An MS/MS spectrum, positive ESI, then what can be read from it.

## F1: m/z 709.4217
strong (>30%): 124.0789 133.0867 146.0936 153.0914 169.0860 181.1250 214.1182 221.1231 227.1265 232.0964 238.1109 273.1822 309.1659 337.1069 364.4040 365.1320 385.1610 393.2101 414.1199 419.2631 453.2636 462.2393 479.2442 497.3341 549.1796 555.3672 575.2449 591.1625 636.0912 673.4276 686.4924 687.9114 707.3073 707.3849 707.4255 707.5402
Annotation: Tentative composition C32H69O12S2+. This ion alone may not settle the call. tR 6.1 min.

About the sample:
Organism or sample type: Homo sapiens
Acquired on: maXis
Sample metadata: clinical group: healthy; extract: ethanol-water (1:1); method: electrospray ionization (positive), C18 reverse phase, maXis Impact; material: skin swab
Title: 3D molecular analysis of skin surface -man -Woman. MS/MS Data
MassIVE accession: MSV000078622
